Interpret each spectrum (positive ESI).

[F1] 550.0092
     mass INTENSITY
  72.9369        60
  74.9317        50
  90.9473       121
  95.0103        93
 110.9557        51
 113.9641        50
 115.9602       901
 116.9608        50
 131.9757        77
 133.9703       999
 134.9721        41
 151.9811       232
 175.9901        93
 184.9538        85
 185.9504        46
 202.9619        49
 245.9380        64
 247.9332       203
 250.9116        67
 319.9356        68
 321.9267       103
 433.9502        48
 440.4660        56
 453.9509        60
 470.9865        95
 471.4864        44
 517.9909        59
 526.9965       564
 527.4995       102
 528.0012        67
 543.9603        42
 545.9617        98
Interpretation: Likely inorganic or metal-containing ion. Retention time: 8.0 min.

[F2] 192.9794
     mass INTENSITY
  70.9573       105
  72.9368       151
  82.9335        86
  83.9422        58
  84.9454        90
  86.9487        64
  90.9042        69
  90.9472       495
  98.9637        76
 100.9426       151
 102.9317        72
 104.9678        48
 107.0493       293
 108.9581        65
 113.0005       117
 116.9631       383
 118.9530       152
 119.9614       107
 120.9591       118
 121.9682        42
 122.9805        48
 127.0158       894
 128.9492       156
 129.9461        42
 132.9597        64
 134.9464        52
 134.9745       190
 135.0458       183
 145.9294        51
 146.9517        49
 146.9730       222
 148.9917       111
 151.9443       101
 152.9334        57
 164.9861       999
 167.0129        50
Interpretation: Likely inorganic or metal-containing ion. Retention time: 8.1 min.

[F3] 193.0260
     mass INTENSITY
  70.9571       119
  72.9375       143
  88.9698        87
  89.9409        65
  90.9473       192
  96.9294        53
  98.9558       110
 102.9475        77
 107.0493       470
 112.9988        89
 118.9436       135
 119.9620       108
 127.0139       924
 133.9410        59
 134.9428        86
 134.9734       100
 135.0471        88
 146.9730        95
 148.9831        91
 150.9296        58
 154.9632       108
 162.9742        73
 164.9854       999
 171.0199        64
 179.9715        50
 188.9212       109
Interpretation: Likely inorganic or metal-containing ion. Retention time: 8.2 min.

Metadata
MS platform: maXis
Sample: material: pesticide standard mix 1; method: LC-MS/MS, qTOF maXis II HD; run type: standard
Study: Pesticide standards on the qTOF Maxis II HD in positive and negative ionisation mode. Collected for the EU project 3D-Plant2Cells
Keywords: Standards, Pesticides
